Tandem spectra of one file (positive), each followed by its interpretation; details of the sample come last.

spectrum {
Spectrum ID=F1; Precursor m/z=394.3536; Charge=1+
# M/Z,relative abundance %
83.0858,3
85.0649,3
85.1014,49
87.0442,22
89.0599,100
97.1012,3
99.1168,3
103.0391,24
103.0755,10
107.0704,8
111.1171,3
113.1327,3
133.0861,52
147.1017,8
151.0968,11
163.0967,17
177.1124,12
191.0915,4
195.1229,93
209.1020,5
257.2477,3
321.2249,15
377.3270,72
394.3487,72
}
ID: Neutral losses: NH3 to 377.3270. Low-mass fragments fit 163.0967 C7H15O4+, 151.0968 C6H15O4+, 147.1017 C7H15O3+, 133.0861 C6H13O3+, 107.0704 C4H11O3+, 103.0755 C5H11O2+, 103.0391 C4H7O3+, 89.0599 C4H9O2+, 87.0442 C4H7O2+, 85.1014 C6H13+. Commonly read as 133.0861 (polyethylene glycol unit), 89.0599 (polyethylene glycol unit), though other structures fit. Elutes at 654 s.

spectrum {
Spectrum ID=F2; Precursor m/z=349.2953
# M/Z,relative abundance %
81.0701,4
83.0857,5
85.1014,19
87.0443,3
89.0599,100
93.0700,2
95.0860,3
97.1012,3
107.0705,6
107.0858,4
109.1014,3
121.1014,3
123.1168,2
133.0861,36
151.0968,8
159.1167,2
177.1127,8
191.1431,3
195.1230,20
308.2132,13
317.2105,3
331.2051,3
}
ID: Tentatively 2-[2-[2-(2-undecoxyethoxy)ethoxy]ethoxy]ethanol, CCCCCCCCCCCOCCOCCOCCOCCO or a related isomer (C19H40O5, [M+H]+). (p = 0.54). Elutes at 645 s.
Assigned peaks: 195.1230: C8H19O5+; 151.0968: C6H15O4+; 107.0705: C4H11O3+; 85.1014: C6H13+; 83.0857: C6H11+
Ranked candidates for C19H40O5 [M+H]+: 2-[2-[2-(2-undecoxyethoxy)ethoxy]ethoxy]ethanol, CCCCCCCCCCCOCCOCCOCCOCCO, p=54%; 2-[2-[2-[2-(3-methyldecoxy)ethoxy]ethoxy]ethoxy]ethanol, CCCCCCCC(C)CCOCCOCCOCCOCCO, p=5%; something else, p=41%

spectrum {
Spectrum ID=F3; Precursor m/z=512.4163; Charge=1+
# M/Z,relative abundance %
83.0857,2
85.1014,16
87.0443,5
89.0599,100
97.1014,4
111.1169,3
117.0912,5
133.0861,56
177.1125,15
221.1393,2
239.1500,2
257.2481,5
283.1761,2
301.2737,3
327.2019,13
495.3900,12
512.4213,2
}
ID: Likely Dodecylheptaglycol, CCCCCCCCCCCCOCCOCCOCCOCCOCCOCCOCCO or a close isomer (C26H54O8, [M+NH4]+). Class: Organooxygen compounds. (p = 0.70). Elutes at 657 s.
Assigned peaks: 512.4213: C26H58NO8+ (precursor); 495.3900: C26H55O8+; 327.2019: C14H31O8+; 257.2481: C16H33O2+; 177.1125: C8H17O4+; 133.0861: C6H13O3+; 117.0912: C6H13O2+; 97.1014: C7H13+; 89.0599: C4H9O2+; 87.0443: C4H7O2+; 85.1014: C6H13+
Ranked candidates for C26H54O8 [M+NH4]+: Dodecylheptaglycol, CCCCCCCCCCCCOCCOCCOCCOCCOCCOCCOCCO, p=70%; something else, p=30%

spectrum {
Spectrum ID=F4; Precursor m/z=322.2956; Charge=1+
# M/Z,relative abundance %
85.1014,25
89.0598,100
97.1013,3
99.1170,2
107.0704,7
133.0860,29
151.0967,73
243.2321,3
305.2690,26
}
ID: Tentatively 2-[2-(2-undecoxyethoxy)ethoxy]ethanol, CCCCCCCCCCCOCCOCCOCCO or a related isomer (C17H36O4, [M+NH4]+). Class: Organooxygen compounds. (p = 0.69). Elutes at 644 s.
Assigned peaks: 305.2690: C17H37O4+; 151.0967: C6H15O4+; 107.0704: C4H11O3+; 85.1014: C6H13+
Ranked candidates for C17H36O4 [M+NH4]+: 2-[2-(2-undecoxyethoxy)ethoxy]ethanol, CCCCCCCCCCCOCCOCCOCCO, p=69%; 2-[2-[2-(9-methyldecoxy)ethoxy]ethoxy]ethanol, CC(C)CCCCCCCCOCCOCCOCCO, p=7%; something else, p=24%

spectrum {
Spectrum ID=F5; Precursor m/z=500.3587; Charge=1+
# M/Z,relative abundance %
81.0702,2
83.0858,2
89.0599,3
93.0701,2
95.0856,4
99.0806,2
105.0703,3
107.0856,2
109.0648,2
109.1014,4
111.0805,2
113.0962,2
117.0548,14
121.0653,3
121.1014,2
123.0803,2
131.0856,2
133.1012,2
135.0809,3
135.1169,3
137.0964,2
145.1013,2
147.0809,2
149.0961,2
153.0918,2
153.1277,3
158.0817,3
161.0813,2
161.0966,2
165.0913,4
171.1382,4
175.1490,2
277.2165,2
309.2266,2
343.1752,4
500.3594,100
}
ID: Best ion formula, uncertain: C27H50NO7+. (p = 0.81). Elutes at 650 s.
Assigned peaks: 500.3594: C27H50NO7+ (precursor); 343.1752: C17H27O7+; 309.2266: C15H33O6+; 277.2165: C18H29O2+; 175.1490: C13H19+; 171.1382: C10H19O2+; 165.0913: C10H13O2+; 161.0966: C11H13O+; 161.0813: C7H13O4+; 158.0817: C7H12NO3+; 153.1277: C10H17O+; 153.0918: C9H13O2+; 149.0961: C10H13O+; 147.0809: C10H11O+; 145.1013: C11H13+; 137.0964: C9H13O+; 135.1169: C10H15+; 135.0809: C9H11O+; 133.1012: C10H13+; 131.0856: C10H11+; 123.0803: C8H11O+; 121.1014: C9H13+; 121.0653: C8H9O+; 117.0548: C5H9O3+; 113.0962: C7H13O+; 111.0805: C7H11O+; 109.1014: C8H13+; 109.0648: C7H9O+; 107.0856: C8H11+; 105.0703: C8H9+; 99.0806: C6H11O+; 95.0856: C7H11+; 93.0701: C7H9+; 83.0858: C6H11+; 81.0702: C6H9+

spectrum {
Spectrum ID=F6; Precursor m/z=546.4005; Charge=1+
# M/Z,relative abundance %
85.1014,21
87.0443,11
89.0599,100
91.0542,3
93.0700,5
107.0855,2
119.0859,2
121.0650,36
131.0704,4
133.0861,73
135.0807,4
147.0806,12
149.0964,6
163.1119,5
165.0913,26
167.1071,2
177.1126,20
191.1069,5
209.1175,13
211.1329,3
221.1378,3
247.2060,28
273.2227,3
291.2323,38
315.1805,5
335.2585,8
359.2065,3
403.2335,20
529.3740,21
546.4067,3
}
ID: Tentatively CCCCCCCCCc1ccc(OCCOCCOCCOCCOCCOCCOCCO)cc1 or a related isomer (C29H52O8, [M+NH4]+). (p = 0.52). Elutes at 646 s.
Assigned peaks: 546.4067: C29H56NO8+ (precursor); 529.3740: C29H53O8+; 403.2335: C20H35O8+; 315.1805: C16H27O6+; 291.2323: C19H31O2+; 247.2060: C17H27O+; 209.1175: C12H17O3+; 191.1069: C12H15O2+; 165.0913: C10H13O2+; 163.1119: C11H15O+; 149.0964: C10H13O+; 147.0806: C10H11O+; 135.0807: C9H11O+; 121.0650: C8H9O+; 93.0700: C7H9+; 87.0443: C4H7O2+; 85.1014: C6H13+
Ranked candidates for C29H52O8 [M+NH4]+: CCCCCCCCCc1ccc(OCCOCCOCCOCCOCCOCCOCCO)cc1, p=22%; CCCCCCC(C)(C)c1ccc(OCCOCCOCCOCCOCCOCCOCCO)cc1, p=18%; something else, p=60%

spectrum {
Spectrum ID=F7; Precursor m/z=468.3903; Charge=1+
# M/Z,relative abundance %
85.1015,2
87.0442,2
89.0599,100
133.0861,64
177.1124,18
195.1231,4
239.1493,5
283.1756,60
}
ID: Ion C24H54NO7+, likely [M+NH4]+ of C24H50O7; structure open. (p = 0.84). Elutes at 655 s.
Assigned peaks: 283.1756: C12H27O7+; 239.1493: C10H23O6+; 195.1231: C8H19O5+
Ranked candidates for C24H50O7 [M+NH4]+: Hexaethylene glycol monododecyl ether, CCCCCCCCCCCCOCCOCCOCCOCCOCCOCCO, p=38%; CCCCCCCCCCC(C)OCCOCCOCCOCCOCCOCCO (in silico), p=5%; something else, p=57%

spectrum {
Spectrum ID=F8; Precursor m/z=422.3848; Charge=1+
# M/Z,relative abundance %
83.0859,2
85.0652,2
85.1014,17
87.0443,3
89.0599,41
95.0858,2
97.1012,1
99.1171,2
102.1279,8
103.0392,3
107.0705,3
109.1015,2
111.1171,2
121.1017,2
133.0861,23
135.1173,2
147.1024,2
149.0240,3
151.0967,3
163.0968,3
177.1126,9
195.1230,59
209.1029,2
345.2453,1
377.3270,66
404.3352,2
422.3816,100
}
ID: Neutral losses: C2H7N to 377.3270. Low-mass fragments fit 151.0967 C6H15O4+, 133.0861 C6H13O3+, 102.1279 C6H16N+, 89.0599 C4H9O2+, 85.1014 C6H13+. Commonly read as 133.0861 (polyethylene glycol unit), 89.0599 (polyethylene glycol unit), though other structures fit. Elutes at 656 s.

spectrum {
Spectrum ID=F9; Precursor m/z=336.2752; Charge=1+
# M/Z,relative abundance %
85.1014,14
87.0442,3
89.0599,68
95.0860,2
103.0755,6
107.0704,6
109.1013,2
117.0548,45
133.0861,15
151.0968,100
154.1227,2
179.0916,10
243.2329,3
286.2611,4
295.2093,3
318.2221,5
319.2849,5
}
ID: Formula candidates: C17H38NO5+, score 0.85. If C17H38NO5+: main product ions: 179.0916 C7H15O5+, 151.0968 C6H15O4+, 117.0548 C5H9O3+, 107.0704 C4H11O3+, 103.0755 C5H11O2+, 85.1014 C6H13+. Elutes at 656 s.

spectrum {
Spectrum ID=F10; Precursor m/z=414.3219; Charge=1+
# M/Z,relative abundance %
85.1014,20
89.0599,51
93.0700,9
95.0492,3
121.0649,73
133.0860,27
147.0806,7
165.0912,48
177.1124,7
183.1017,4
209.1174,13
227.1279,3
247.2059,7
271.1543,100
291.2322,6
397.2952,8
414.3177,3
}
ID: Ion C23H44NO5+, likely [M+NH4]+ of C23H40O5; structure open. (p = 1.00). Elutes at 648 s.
Assigned peaks: 414.3177: C23H44NO5+ (precursor); 397.2952: C23H41O5+; 271.1543: C14H23O5+; 209.1174: C12H17O3+; 183.1017: C10H15O3+; 165.0912: C10H13O2+; 147.0806: C10H11O+; 121.0649: C8H9O+; 93.0700: C7H9+; 85.1014: C6H13+
Ranked candidates for C23H40O5 [M+NH4]+: CCCCCCC(C)(C)c1ccc(OCCOCCOCCOCCO)cc1, p=30%; something else, p=70%

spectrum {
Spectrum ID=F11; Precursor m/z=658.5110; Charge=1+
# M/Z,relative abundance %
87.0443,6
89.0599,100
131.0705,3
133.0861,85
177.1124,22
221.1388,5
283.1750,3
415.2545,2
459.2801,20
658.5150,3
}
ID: Ion C33H72NO11+, likely [M+NH4]+ of C33H68O11; structure open. (p = 0.78). Elutes at 666 s.
Assigned peaks: 658.5150: C33H72NO11+ (precursor); 459.2801: C20H43O11+; 221.1388: C10H21O5+; 177.1124: C8H17O4+; 133.0861: C6H13O3+; 89.0599: C4H9O2+; 87.0443: C4H7O2+
Ranked candidates for C33H68O11 [M+NH4]+: C13-Alcohol-10-ethoxylate, CCCCCCCCCCCCCOCCOCCOCCOCCOCCOCCOCCOCCOCCOCCO, p=23%; CCCCCCCCCCCC(C)OCCOCCOCCOCCOCCOCCOCCOCCOCCOCCO, p=20%; CC(C)CCCCCCCCCCOCCOCCOCCOCCOCCOCCOCCOCCOCCOCCO, p=5%; something else, p=52%

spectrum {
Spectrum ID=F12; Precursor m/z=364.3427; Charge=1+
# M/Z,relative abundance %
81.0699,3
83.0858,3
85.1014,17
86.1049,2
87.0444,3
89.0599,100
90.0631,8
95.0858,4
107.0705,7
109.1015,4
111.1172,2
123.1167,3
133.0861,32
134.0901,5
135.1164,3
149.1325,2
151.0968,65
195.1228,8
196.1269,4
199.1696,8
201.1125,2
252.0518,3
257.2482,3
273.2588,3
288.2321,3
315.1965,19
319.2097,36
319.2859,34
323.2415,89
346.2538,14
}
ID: Tentatively 2-[2-(2-tetradecoxyethoxy)ethoxy]ethanol, CCCCCCCCCCCCCCOCCOCCOCCO or a related isomer (C20H42O4, [M+NH4]+). (p = 0.51). Elutes at 660 s.
Assigned peaks: 199.1696: C12H23O2+; 151.0968: C6H15O4+; 107.0705: C4H11O3+; 95.0858: C7H11+; 85.1014: C6H13+
Ranked candidates for C20H42O4 [M+NH4]+: 2-[2-(2-tetradecoxyethoxy)ethoxy]ethanol, CCCCCCCCCCCCCCOCCOCCOCCO, p=22%; something else, p=78%

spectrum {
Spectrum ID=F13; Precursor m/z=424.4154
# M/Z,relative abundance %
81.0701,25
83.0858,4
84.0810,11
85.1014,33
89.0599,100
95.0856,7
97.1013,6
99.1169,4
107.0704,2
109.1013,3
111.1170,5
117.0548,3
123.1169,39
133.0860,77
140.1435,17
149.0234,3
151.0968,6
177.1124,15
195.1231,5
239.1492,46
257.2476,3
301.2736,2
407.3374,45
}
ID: Best ion formula, uncertain: C27H54NO2+. (p = 0.56). Elutes at 644 s.
Assigned peaks: 140.1435: C9H18N+; 123.1169: C9H15+; 111.1170: C8H15+; 99.1169: C7H15+; 97.1013: C7H13+; 95.0856: C7H11+; 85.1014: C6H13+; 84.0810: C5H10N+; 83.0858: C6H11+; 81.0701: C6H9+

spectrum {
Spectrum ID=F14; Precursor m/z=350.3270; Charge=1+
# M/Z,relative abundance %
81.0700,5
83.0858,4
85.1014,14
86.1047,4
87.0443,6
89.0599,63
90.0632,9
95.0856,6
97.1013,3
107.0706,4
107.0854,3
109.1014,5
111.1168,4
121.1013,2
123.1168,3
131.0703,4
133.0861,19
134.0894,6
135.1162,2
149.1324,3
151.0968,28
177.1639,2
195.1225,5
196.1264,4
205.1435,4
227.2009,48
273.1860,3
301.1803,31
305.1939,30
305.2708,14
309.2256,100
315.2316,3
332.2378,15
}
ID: Best ion formula, uncertain: C19H44NO4+. Elutes at 645 s.

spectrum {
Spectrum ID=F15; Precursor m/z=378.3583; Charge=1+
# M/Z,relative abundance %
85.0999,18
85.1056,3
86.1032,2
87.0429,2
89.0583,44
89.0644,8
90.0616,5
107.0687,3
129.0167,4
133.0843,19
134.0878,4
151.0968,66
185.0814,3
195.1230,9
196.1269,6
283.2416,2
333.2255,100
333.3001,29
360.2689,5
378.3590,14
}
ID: Best ion formula, uncertain: C21H48NO4+. This scan alone may not settle the call. Elutes at 658 s.

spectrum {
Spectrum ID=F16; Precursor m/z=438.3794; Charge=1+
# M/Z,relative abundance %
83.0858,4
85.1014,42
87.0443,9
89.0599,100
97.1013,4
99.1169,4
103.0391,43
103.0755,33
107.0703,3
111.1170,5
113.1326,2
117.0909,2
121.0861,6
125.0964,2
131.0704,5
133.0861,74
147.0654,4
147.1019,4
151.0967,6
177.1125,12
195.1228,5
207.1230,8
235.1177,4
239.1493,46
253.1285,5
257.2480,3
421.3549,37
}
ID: Ion C23H52NO6+, likely [M+NH4]+ of C23H48O6; structure open. Class: Organooxygen compounds. (p = 0.79). Elutes at 655 s.
Assigned peaks: 239.1493: C10H23O6+; 207.1230: C9H19O5+; 195.1228: C8H19O5+; 151.0967: C6H15O4+; 147.0654: C6H11O4+; 131.0704: C6H11O3+; 121.0861: C5H13O3+; 111.1170: C8H15+; 103.0755: C5H11O2+; 103.0391: C4H7O3+; 99.1169: C7H15+; 97.1013: C7H13+; 87.0443: C4H7O2+; 85.1014: C6H13+; 83.0858: C6H11+
Ranked candidates for C23H48O6 [M+NH4]+: 2-[2-[2-[2-(2-tridecoxyethoxy)ethoxy]ethoxy]ethoxy]ethanol, CCCCCCCCCCCCCOCCOCCOCCOCCOCCO, p=38%; something else, p=62%

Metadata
Source given for the study: environmental samples
Mass spectrometer: Q Exactive
Study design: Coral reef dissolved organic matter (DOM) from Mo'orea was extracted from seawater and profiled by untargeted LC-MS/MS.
Setting: coral reef, Mo'orea
Method: Q Exactive LC-MS/MS, PPL extract
Material: seawater DOM (PPL extract)
Title: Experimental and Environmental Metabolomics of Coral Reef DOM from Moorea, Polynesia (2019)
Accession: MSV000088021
